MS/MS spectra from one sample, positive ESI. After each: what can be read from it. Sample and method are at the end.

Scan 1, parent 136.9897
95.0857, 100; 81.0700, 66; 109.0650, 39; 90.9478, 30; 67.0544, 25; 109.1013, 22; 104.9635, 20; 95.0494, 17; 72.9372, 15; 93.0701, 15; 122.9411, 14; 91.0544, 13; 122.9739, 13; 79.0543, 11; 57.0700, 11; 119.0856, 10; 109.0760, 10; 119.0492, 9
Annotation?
Likely iron adduct ion: FeC2H9O3+. A better scan would help confirm this. (p = 0.95). Eluted at 5.6 min.

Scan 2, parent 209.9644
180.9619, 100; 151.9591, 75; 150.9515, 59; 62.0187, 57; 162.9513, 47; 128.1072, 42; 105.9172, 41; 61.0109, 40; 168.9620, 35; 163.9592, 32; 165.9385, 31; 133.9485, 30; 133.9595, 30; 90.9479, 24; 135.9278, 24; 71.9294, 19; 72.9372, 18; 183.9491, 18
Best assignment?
Reads as inorganic or metal-containing ion. (p = 0.80). Eluted at 5.6 min.

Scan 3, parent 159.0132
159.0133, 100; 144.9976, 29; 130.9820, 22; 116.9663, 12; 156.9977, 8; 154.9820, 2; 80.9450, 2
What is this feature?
Reads as inorganic or metal-containing ion. A better scan would help confirm this. (p = 0.78). Eluted at 5.6 min.

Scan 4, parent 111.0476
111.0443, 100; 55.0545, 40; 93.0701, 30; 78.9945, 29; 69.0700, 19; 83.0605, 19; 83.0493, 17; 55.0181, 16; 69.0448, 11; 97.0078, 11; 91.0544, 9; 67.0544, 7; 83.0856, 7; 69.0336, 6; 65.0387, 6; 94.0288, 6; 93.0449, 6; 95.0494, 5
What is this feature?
No formula scored well. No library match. Eluted at 5.6 min.

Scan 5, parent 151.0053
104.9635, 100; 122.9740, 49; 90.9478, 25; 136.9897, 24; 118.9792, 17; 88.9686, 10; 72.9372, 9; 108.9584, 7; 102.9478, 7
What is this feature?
Reads as inorganic or metal-containing ion. (p = 0.80). Eluted at 5.6 min.

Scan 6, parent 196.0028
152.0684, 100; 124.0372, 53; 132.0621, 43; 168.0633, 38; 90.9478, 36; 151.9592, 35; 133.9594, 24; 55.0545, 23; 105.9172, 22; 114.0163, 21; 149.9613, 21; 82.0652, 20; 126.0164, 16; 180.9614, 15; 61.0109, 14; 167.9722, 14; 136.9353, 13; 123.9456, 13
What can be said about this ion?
Reads as inorganic or metal-containing ion. A better scan would help confirm this. (p = 0.78). Eluted at 5.7 min.

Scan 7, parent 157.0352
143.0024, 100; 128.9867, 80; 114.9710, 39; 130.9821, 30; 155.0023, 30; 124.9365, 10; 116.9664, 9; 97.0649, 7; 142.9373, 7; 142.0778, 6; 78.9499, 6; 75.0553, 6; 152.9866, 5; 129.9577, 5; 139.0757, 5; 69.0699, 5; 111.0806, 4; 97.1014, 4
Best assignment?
Tentative composition C4H13O2S2+. Another ion of the same compound would help confirm this. Eluted at 5.7 min.

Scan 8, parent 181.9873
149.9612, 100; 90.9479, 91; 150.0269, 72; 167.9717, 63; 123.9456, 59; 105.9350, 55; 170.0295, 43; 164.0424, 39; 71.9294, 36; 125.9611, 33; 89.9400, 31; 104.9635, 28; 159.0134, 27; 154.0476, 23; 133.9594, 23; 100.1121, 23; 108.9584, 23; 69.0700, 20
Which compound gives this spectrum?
Reads as inorganic or metal-containing ion. (p = 0.80). Eluted at 5.7 min.

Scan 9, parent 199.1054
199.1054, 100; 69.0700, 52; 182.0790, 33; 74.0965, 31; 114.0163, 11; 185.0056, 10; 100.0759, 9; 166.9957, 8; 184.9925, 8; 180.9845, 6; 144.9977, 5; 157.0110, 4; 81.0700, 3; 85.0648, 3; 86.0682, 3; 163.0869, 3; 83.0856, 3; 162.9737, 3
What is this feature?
Losses from the precursor: NH3 to 182.0790. By mass alone: 100.0759 C5H10NO+, 74.0965 C4H12N+, 69.0700 C5H9+. Formula candidates: C7H16N2NaO3+ 0.63. Top candidate: [M+Na]+ of C7H16N2O3. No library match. Eluted at 5.7 min.

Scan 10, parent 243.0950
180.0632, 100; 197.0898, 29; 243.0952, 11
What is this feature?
Losses from the precursor: CH2O2 to 197.0898. [M+H]+ of C8H13F3N2O3; best candidate, uncertain: N(6)-trifluoroacetyl-lysine, NC(CCCCNC(=O)C(F)(F)F)C(=O)O. Likely class: Carboxylic acids and derivatives. (p = 0.64). Eluted at 5.7 min.
Ranked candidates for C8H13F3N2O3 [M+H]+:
- N(6)-trifluoroacetyl-lysine, NC(CCCCNC(=O)C(F)(F)F)C(=O)O (64%)
- not listed (36%)

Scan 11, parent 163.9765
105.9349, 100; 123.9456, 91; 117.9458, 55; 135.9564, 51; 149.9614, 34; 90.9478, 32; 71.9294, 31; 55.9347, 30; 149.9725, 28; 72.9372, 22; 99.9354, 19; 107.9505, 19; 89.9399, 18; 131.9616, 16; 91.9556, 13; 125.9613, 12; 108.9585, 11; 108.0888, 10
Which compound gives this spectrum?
Reads as inorganic or metal-containing ion. (p = 0.80). Eluted at 5.7 min.

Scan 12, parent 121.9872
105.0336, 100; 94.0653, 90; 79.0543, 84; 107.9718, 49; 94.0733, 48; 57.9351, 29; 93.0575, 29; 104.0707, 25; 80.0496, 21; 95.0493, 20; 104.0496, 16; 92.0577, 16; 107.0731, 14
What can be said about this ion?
No formula scored well. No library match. Eluted at 5.7 min.

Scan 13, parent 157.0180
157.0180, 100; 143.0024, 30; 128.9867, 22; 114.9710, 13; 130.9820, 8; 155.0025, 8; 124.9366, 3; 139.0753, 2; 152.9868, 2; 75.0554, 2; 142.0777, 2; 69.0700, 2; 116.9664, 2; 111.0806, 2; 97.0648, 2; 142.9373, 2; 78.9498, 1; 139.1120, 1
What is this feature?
Losses from the precursor: C2H4 to 128.9867, C3H6 to 114.9710. No formula scored well. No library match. Eluted at 5.7 min.

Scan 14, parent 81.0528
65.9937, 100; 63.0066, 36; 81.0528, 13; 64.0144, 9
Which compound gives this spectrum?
Tentative composition C5H6N+. The selected precursor is its M+1 isotope peak. Eluted at 5.7 min.

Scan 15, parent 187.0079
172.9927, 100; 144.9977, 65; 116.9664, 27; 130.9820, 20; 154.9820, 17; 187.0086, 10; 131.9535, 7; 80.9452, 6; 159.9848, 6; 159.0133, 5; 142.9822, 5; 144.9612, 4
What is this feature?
Losses from the precursor: CH4O to 154.9820, C2H2O to 144.9977. No formula scored well. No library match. Eluted at 5.7 min.

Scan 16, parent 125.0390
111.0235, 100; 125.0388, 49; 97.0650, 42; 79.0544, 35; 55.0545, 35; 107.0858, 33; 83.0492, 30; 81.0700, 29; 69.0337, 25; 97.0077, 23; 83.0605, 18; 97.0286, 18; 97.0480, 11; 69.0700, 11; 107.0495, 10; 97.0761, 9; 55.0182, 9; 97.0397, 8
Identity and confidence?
Losses from the precursor: C2H4 to 97.0077. No formula scored well. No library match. Eluted at 5.7 min.

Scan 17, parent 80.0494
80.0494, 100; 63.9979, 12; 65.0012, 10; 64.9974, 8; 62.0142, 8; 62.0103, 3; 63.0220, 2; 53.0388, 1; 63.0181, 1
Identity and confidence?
Losses from the precursor: NH3 to 63.0220. Tentative composition C5H6N+. Eluted at 5.8 min.

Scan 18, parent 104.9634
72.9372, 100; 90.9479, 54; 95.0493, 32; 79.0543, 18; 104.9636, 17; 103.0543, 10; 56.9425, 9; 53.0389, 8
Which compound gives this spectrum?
Likely iron adduct ion: FeCH5O2+. (p = 0.97). Eluted at 5.8 min.

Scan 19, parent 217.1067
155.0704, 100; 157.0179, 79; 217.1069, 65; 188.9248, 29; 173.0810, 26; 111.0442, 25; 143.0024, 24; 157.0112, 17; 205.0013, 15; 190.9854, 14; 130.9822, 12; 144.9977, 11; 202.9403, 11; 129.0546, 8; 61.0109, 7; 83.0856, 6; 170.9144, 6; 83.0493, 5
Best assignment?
Composition C10H17O5+; not identified further. A better scan would help confirm this. Eluted at 5.8 min.

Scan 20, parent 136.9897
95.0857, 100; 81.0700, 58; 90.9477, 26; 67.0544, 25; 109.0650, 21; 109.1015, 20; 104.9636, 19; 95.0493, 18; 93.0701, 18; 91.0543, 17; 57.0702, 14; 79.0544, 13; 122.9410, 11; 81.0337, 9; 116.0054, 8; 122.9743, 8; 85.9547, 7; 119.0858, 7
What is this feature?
Losses from the precursor: CH4O to 104.9636, C2H6O to 90.9477. No formula scored well. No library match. Eluted at 5.8 min.

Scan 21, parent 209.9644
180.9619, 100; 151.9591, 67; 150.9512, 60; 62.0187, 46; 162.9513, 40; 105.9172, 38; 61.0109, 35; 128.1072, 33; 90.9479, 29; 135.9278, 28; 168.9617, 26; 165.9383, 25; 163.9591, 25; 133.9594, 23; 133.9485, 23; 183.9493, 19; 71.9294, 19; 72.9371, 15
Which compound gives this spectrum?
Reads as inorganic or metal-containing ion. (p = 0.80). Eluted at 5.8 min.

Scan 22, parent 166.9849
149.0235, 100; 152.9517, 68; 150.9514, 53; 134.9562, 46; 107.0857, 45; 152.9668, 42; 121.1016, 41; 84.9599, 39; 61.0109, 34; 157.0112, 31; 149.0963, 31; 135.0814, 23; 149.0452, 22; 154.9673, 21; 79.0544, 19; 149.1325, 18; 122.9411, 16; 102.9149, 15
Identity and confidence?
No formula scored well. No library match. Eluted at 5.8 min.

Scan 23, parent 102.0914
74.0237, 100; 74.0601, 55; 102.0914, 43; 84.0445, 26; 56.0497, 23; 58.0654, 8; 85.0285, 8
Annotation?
Losses from the precursor: C2H4 to 74.0601, C2H6O to 56.0497. Composition C5H12NO+; not identified further. Eluted at 5.8 min.

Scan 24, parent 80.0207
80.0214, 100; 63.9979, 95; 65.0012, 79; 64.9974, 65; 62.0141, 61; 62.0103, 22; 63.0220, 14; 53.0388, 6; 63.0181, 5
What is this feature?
Losses from the precursor: H2O to 62.0103. No formula scored well. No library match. Eluted at 5.8 min.

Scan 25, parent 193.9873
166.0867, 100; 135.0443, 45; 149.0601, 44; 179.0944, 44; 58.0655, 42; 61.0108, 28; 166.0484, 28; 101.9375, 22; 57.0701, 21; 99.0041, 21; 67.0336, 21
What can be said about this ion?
No formula scored well. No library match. Eluted at 5.8 min.

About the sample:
Instrument: Q Exactive HF
Extract: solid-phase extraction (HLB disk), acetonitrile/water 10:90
Material: river surface water
Setting: river, Luxembourg monitoring
Method: LC-HRMS Q Exactive HF, positive mode
Project: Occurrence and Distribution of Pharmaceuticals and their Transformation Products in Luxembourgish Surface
